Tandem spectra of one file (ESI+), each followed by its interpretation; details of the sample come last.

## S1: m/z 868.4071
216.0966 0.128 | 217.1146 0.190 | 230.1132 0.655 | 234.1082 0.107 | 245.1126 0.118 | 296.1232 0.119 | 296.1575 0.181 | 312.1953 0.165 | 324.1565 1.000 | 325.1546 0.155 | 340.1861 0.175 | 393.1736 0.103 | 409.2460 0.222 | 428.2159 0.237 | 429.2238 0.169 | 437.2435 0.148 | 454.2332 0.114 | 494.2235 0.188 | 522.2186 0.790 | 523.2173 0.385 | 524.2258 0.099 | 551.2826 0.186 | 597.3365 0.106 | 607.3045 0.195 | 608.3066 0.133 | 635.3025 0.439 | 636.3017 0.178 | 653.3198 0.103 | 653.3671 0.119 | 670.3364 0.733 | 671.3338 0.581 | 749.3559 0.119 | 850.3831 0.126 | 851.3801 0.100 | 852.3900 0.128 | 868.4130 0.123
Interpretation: Tentative composition C37H58N9O15+. (p = 0.79). Observed at 181 s.
Annotated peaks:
868.4130: C37H58N9O15+ precursor
851.3801: C37H55N8O15+ loss of NH3
749.3559: C31H53N6O15+ loss of C6H5N3
671.3338: C27H51N4O15+ loss of C10H7N5
454.2332: C25H32N3O5+
437.2435: C26H33N2O4+
428.2159: C19H26N9O3+
409.2460: C21H29N8O+
393.1736: C13H25N6O8+
340.1861: C16H26N3O5+
325.1546: C19H21N2O3+
324.1565: C16H18N7O+
312.1953: C20H26NO2+
296.1575: C10H18N9O2+
245.1126: C10H17N2O5+
234.1082: C8H16N3O5+
230.1132: C9H16N3O4+
216.0966: C6H12N6O3+•

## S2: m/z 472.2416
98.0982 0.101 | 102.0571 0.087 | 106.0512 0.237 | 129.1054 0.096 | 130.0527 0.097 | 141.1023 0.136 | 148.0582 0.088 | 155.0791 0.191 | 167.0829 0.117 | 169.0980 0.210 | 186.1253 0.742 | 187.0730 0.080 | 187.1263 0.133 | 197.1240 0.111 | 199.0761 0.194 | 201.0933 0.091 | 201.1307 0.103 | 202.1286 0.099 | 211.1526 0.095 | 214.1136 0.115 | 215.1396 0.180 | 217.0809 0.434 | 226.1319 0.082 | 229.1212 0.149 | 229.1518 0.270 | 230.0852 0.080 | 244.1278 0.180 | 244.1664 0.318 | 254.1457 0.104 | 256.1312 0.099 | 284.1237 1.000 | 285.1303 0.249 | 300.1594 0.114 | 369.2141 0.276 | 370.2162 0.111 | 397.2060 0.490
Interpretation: Tentative composition C20H34N5O8+. Another ion of the same compound would help confirm this. (p = 0.65). Observed at 180 s.
Annotated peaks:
369.2141: C17H29N4O5+ loss of C3H5NO3
300.1594: C18H22NO3+ loss of C2H12N4O5
284.1237: C12H18N3O5+ loss of C8H16N2O3
254.1457: C7H20N5O5+
244.1664: C11H22N3O3+
229.1212: C13H15N3O+•
217.0809: C6H11N5O4+•
215.1396: C10H19N2O3+
199.0761: C13H11O2+
197.1240: C5H17N4O4+
169.0980: C8H13N2O2+
141.1023: C7H13N2O+

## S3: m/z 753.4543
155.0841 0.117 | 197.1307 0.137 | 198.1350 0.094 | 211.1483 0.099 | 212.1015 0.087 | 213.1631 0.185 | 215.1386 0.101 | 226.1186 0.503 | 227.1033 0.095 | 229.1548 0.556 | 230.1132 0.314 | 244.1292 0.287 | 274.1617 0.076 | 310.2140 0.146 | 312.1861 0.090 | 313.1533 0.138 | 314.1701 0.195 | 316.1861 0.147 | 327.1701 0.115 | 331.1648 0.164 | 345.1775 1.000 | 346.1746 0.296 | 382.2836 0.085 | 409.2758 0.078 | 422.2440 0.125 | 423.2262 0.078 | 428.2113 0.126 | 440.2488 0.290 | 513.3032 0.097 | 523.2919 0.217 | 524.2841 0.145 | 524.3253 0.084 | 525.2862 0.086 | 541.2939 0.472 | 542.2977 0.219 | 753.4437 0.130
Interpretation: Tentative composition C35H61N8O10+. A better scan would help confirm this. (p = 0.64). Observed at 188 s.
Annotated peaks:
753.4437: C35H61N8O10+ precursor
541.2939: C19H41N8O10+
513.3032: C23H41N6O7+
440.2488: C19H38NO10+
422.2440: C27H34O4+•
409.2758: C16H37N6O6+
346.1746: C16H22N6O3+•
331.1648: C18H23N2O4+
327.1701: C19H23N2O3+
316.1861: C14H26N3O5+
313.1533: C16H19N5O2+•
310.2140: C18H30O4+•
274.1617: C9H20N7O3+
244.1292: C10H18N3O4+
230.1132: C9H16N3O4+
229.1548: C11H21N2O3+
226.1186: C10H16N3O3+
215.1386: C10H19N2O3+
213.1631: C16H21+
211.1483: C16H19+
198.1350: C8H16N5O+

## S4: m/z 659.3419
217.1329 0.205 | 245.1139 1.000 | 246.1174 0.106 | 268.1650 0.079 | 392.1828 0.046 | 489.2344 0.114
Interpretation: [M+H]+ of C32H46N6O9; probably CC(NC(=O)C(N)C(C)C)C(=O)N1CCCC1C(=O)NC(Cc1ccccc1)C(=O)N1CCCC1C(=O)NC(CCC(=O)O)C(=O)O or a near isomer. Class: Carboxylic acids and derivatives. (p = 0.80). Observed at 191 s.
Structure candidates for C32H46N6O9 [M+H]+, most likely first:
CC(NC(=O)C(N)C(C)C)C(=O)N1CCCC1C(=O)NC(Cc1ccccc1)C(=O)N1CCCC1C(=O)NC(CCC(=O)O)C(=O)O: 0.80
none of these: 0.20
Annotated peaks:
489.2344: C24H33N4O7+ loss of C8H14N2O2
268.1650: C13H22N3O3+
217.1329: C13H17N2O+

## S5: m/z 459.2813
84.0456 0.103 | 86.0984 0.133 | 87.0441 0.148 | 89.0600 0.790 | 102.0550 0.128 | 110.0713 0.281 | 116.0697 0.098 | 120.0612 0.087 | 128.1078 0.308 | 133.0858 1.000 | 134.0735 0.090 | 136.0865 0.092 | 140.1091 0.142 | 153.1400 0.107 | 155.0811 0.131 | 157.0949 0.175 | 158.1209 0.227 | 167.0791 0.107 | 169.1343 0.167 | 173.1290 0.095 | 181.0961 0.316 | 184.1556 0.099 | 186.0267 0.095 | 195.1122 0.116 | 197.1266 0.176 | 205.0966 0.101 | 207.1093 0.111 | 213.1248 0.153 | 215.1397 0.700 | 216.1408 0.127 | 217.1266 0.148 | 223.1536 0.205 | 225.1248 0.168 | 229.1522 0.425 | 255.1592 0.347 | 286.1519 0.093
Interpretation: Tentative composition C20H43O11+. A better scan would help confirm this. Much of the strong signal is not assigned to this ion. Observed at 184 s.

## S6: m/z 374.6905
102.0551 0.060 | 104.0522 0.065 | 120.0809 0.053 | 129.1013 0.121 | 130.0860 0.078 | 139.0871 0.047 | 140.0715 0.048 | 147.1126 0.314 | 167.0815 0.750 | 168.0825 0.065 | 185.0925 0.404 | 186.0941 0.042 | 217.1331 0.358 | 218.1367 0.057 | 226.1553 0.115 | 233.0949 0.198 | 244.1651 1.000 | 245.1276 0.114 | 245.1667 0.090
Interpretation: Low-mass fragments fit 167.0815 C8H11N2O2+, 147.1126 C6H15N2O2+, 130.0860 C6H12NO2+, 120.0809 C8H10N+, 102.0551 C4H8NO2+. Formula: undetermined. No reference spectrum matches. Observed at 183 s.

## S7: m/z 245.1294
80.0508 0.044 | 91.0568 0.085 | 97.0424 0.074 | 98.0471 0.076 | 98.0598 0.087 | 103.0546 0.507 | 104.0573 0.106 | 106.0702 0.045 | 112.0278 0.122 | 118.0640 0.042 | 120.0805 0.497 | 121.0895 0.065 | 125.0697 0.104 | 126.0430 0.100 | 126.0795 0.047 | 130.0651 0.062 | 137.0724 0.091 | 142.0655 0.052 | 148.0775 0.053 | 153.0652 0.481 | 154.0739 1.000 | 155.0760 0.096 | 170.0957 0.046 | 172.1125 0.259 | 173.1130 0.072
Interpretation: [M+H]+ of C14H16N2O2; probably cyclo(L-Phe-D-Pro), O=C1NC(Cc2ccccc2)C(=O)N2CCCC12 or a near isomer. Class: Carboxylic acids and derivatives. (p = 0.81). Observed at 191 s.
Structure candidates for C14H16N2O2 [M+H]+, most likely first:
cyclo(L-Phe-D-Pro), O=C1NC(Cc2ccccc2)C(=O)N2CCCC12: 0.81
none of these: 0.19
Annotated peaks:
172.1125: C12H14N+ loss of C2H3NO2
170.0957: C12H12N+ loss of C2H5NO2
154.0739: C7H10N2O2+•
153.0652: C7H9N2O2+ loss of C7H8
142.0655: C10H8N+ loss of C4H9NO2
130.0651: C9H8N+ loss of C5H9NO2
126.0430: C5H6N2O2+•
120.0805: C8H10N+ loss of C6H7NO2
103.0546: C8H7+ loss of C6H10N2O2
98.0598: C5H8NO+ loss of C9H9NO

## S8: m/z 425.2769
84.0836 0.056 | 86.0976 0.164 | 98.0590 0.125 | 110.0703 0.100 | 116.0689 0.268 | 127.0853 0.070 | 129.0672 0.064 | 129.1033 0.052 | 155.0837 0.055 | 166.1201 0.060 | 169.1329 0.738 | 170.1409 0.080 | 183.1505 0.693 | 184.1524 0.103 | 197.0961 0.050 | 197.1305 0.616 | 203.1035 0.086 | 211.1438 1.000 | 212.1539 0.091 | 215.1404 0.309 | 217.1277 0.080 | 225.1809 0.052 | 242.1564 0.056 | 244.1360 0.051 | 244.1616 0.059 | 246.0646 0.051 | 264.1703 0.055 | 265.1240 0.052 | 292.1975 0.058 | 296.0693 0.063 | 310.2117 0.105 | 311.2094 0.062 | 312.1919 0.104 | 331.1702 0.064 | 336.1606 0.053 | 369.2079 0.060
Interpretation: Likely formula C21H36N4O5 ([M+H]+, ion C21H37N4O5+). A better scan would help confirm this. (p = 0.93). Observed at 189 s.
Structure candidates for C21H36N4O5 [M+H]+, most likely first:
CC(C)CC(N)C(=O)N1CCCC1C(=O)NC(C(=O)N1CCCC1C(=O)O)C(C)C (in silico): 0.13
CCC(C)C(N)C(=O)N1CCCC1C(=O)NC(C(=O)N1CCCC1C(=O)O)C(C)C (in silico): 0.04
none of these: 0.83
Annotated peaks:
312.1919: C15H26N3O4+ loss of C6H11NO
310.2117: C16H28N3O3+ loss of C5H9NO2
264.1703: C14H22N3O2+ loss of C7H15NO3
211.1438: C11H19N2O2+
203.1035: C8H15N2O4+
197.0961: C14H13O+
169.1329: C9H17N2O+
110.0703: C5H8N3+

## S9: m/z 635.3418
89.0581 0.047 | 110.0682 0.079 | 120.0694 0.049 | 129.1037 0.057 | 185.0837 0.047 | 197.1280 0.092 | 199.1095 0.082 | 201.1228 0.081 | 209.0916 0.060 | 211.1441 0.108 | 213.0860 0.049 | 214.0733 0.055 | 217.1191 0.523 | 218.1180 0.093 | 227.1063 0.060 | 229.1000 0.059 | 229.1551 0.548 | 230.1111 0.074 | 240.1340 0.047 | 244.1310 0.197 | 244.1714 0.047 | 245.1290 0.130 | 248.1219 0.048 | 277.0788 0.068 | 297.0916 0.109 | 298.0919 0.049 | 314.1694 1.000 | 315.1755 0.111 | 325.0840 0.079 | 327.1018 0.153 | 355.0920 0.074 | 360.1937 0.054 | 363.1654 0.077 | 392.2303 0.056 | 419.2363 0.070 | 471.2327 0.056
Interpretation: Likely formula C30H46N6O9 ([M+H]+, ion C30H47N6O9+). A better scan would help confirm this. (p = 0.71). Observed at 189 s.
Annotated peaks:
327.1018: C22H15O3+
298.0919: C13H16NO7+
277.0788: C8H13N4O7+
245.1290: C14H17N2O2+
240.1340: C11H18N3O3+
229.1551: C11H21N2O3+
227.1063: C15H15O2+
218.1180: C13H16NO2+
211.1441: C11H19N2O2+
209.0916: C10H13N2O3+
201.1228: C9H17N2O3+
197.1280: C10H17N2O2+

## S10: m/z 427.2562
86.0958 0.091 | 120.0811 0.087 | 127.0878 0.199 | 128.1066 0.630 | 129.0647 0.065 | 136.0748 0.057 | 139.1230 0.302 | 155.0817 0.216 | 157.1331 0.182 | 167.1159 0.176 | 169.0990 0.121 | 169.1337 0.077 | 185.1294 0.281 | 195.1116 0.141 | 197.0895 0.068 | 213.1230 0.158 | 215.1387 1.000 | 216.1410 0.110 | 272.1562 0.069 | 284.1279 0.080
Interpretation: Likely formula C20H34N4O6 ([M+H]+, ion C20H35N4O6+). A better scan would help confirm this. (p = 0.76). Observed at 181 s.
Annotated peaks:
284.1279: C17H18NO3+ loss of C3H17N3O3
215.1387: C10H19N2O3+
213.1230: C10H17N2O3+
185.1294: C9H17N2O2+
169.1337: C9H17N2O+
157.1331: C8H17N2O+
155.0817: C7H11N2O2+
139.1230: C8H15N2+
136.0748: C8H10NO+
128.1066: C7H14NO+
120.0811: C8H10N+
86.0958: C5H12N+

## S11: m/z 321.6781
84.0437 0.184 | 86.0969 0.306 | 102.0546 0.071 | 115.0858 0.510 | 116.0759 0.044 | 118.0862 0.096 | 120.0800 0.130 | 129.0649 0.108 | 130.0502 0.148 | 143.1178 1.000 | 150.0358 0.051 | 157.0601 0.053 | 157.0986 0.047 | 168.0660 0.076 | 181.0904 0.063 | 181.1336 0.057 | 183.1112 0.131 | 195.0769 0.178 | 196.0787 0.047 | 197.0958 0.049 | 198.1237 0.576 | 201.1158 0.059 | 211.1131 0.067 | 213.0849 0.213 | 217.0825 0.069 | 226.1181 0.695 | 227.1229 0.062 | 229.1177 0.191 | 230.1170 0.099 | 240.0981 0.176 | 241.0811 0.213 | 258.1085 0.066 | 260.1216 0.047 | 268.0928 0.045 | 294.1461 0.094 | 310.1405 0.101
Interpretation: Low-mass fragments fit 118.0862 C5H12NO2+, 102.0546 C4H8NO2+, 86.0969 C5H12N+. Commonly read as 86.0969 (leucine or isoleucine immonium), though other structures fit. Formula: undetermined. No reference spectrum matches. Observed at 182 s.

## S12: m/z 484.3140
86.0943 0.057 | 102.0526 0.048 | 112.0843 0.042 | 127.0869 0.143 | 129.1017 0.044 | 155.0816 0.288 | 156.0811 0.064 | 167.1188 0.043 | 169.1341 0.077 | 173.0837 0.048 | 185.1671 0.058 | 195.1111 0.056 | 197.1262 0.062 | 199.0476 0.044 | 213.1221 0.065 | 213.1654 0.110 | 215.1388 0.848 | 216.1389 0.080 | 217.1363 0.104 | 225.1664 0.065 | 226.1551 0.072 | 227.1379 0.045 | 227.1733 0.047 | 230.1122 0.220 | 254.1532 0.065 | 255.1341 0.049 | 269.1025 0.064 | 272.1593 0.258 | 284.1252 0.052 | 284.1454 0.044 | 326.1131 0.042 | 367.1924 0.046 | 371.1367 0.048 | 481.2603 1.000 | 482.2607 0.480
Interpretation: Likely formula C23H41N5O6 ([M+H]+, ion C23H42N5O6+). Observed at 186 s.

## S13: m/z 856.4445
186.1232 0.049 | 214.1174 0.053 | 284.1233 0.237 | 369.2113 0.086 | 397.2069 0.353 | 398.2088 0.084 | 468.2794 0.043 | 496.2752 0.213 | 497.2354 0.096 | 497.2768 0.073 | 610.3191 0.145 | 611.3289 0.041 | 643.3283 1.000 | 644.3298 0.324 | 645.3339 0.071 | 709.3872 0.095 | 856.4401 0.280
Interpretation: Likely formula C37H61N9O14 ([M+H]+, ion C37H62N9O14+). Class: Carboxylic acids and derivatives. (p = 0.85). Observed at 183 s.
Structure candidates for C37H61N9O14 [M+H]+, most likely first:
CCC(C)C(NC(=O)C(CCC(=O)O)NC(=O)CNC(=O)C1CCCN1C(=O)C(NC(=O)C(N)CC(N)=O)C(C)C)C(=O)NC(C(=O)NC(CCC(=O)O)C(=O)O)C(C)C (in silico): 0.07
CC(C)CC(NC(=O)C(CCC(=O)O)NC(=O)CNC(=O)C1CCCN1C(=O)C(NC(=O)C(N)CC(N)=O)C(C)C)C(=O)NC(C(=O)NC(CCC(=O)O)C(=O)O)C(C)C (in silico): 0.04
none of these: 0.89
Annotated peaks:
856.4401: C37H62N9O14+ precursor
468.2794: C21H42NO10+
397.2069: C17H33O10+
369.2113: C16H33O9+
284.1233: C12H18N3O5+
186.1232: C8H16N3O2+

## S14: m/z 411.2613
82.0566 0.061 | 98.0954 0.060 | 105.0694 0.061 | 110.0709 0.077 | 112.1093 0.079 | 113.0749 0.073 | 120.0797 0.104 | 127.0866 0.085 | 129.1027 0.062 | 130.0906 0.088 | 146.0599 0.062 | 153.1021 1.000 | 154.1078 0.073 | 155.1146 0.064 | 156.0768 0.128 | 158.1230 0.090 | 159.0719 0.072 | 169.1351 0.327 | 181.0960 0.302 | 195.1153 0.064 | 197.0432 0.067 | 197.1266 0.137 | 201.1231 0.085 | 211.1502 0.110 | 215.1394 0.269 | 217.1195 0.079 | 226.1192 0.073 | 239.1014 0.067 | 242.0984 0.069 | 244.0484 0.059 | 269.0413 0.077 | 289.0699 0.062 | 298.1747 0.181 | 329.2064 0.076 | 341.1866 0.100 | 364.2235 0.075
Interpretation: Tentative composition C20H35N4O5+. A better scan would help confirm this. (p = 0.76). Observed at 181 s.
Annotated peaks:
364.2235: C19H30N3O4+ loss of CH5NO
329.2064: C16H29N2O5+ loss of C4H6N2
226.1192: C10H16N3O3+ loss of C10H19NO2
215.1394: C10H19N2O3+ loss of C10H16N2O2
201.1231: C9H17N2O3+
156.0768: C6H10N3O2+
153.1021: C8H13N2O+
146.0599: C9H8NO+
129.1027: C6H13N2O+
127.0866: C6H11N2O+
110.0709: C5H8N3+
105.0694: C8H9+
98.0954: C6H12N+

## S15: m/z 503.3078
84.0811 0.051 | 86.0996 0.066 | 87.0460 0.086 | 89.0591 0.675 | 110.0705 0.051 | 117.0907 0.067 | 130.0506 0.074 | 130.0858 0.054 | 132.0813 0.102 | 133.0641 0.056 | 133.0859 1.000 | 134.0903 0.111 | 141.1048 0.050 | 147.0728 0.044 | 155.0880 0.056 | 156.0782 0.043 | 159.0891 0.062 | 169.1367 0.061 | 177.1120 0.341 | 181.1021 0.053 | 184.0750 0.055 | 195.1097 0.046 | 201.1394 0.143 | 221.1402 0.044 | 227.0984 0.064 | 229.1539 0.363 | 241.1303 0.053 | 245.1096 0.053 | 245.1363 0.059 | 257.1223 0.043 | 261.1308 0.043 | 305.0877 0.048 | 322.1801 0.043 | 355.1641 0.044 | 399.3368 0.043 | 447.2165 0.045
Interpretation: Likely undecaethylene glycol, OCCOCCOCCOCCOCCOCCOCCOCCOCCOCCOCCO (C22H46O12, [M+H]+). Class: Organooxygen compounds. (p = 0.83). Observed at 190 s.
Structure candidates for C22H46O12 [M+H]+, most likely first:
undecaethylene glycol, OCCOCCOCCOCCOCCOCCOCCOCCOCCOCCOCCO: 0.83
none of these: 0.17
Annotated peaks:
257.1223: C9H21O8+
181.1021: C14H13+
177.1120: C8H17O4+ from *CCOCCOCCOCCO
133.0859: C6H13O3+ from *CCOCCOCCO
133.0641: C9H9O+
117.0907: C6H13O2+
89.0591: C4H9O2+ from *CCOCCO

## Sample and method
MS platform: maXis
Sample: setting: bioreactor; time: 24 h; treatment: Cholic acid
Data set: Bile Acid Bioreactor Samples
Tags: Bile Acids
